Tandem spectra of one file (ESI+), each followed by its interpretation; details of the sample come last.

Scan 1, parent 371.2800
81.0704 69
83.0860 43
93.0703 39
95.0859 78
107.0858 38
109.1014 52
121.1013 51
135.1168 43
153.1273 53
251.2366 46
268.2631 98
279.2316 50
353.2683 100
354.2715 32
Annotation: Probably MG 18:2;O, C21H38O5, as [M+H]+. Estimated probability 0.76. RT = 319 s.
Fragment ions: 81.0704 = C6H9+ | 83.0860 = C6H11+ | 93.0703 = C7H9+ | 95.0859 = C7H11+ | 107.0858 = C8H11+ | 109.1014 = C8H13+ | 121.1013 = C9H13+ | 135.1168 = C10H15+ | 153.1273 = C10H17O+ | 251.2366 = C17H31O+ | 279.2316 = C18H31O2+ | 353.2683 = C21H37O4+

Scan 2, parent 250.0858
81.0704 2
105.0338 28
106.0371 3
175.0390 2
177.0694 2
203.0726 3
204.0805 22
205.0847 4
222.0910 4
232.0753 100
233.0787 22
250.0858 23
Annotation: Tentatively 2-Cyano-3,3-diphenylacrylic acid, N#CC(C(=O)O)=C(c1ccccc1)c1ccccc1 (C16H11NO2, [M+H]+). Estimated probability 0.66. RT = 341 s.
Fragment ions: 105.0338 = C7H5O+ | 204.0805 = C15H10N+ | 222.0910 = C15H12NO+ | 232.0753 = C16H10NO+ | 250.0858 = precursor
Chance of each structure for C16H11NO2 [M+H]+: 2-Cyano-3,3-diphenylacrylic acid, N#CC(C(=O)O)=C(c1ccccc1)c1ccccc1: 66% | other: 34%

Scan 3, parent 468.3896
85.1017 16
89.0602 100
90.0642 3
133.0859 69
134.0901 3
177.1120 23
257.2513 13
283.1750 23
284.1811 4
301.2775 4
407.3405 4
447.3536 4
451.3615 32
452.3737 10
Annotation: Ion C24H54NO7+, likely [M+NH4]+ of C24H50O7; structure open. Likely class: Organooxygen compounds. Estimated probability 0.81. RT = 442 s.
Fragment ions: 85.1017 = C6H13+ | 283.1750 = C12H27O7+ | 451.3615 = C24H51O7+
Chance of each structure for C24H50O7 [M+NH4]+: Hexaethylene glycol monododecyl ether, CCCCCCCCCCCCOCCOCCOCCOCCOCCOCCO: 38% | CCCCCCCCCCC(C)OCCOCCOCCOCCOCCOCCO (in silico): 5% | other: 57%

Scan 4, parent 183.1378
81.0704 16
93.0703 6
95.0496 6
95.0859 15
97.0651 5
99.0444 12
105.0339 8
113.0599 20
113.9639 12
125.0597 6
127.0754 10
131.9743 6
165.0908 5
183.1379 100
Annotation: Ion C11H19O2+, likely [M+H]+ of C11H18O2; structure open. Estimated probability 0.89. RT = 327 s.
Fragment ions: 81.0704 = C6H9+ | 93.0703 = C7H9+ | 95.0496 = C6H7O+ | 95.0859 = C7H11+ | 97.0651 = C6H9O+ | 99.0444 = C5H7O2+ | 113.0599 = C6H9O2+ | 125.0597 = C7H9O2+ | 127.0754 = C7H11O2+ | 183.1379 = precursor

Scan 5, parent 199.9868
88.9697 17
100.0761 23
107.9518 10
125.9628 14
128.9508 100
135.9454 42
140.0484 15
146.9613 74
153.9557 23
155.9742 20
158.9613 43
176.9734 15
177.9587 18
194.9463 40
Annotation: Likely inorganic or metal-containing ion. Estimated probability 0.80. RT = 540 s

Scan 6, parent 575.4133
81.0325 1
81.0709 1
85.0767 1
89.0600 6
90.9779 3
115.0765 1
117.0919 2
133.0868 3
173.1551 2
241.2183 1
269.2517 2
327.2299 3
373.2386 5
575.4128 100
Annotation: Low-mass fragments fit 133.0868 C6H13O3+, 117.0919 C6H13O2+, 89.0600 C4H9O2+, 85.0767 C4H9N2+. Often a marker: 133.0868 (polyethylene glycol unit), 89.0600 (polyethylene glycol unit); isomers are possible. No confident formula. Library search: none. RT = 441 s

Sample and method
Listed for the study as a whole: Homo sapiens, environmental samples
Acquired on: Orbitrap (Q-Exactive)
Preparation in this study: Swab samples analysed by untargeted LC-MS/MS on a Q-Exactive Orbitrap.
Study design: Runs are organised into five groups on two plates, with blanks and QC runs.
Material: swab
MassIVE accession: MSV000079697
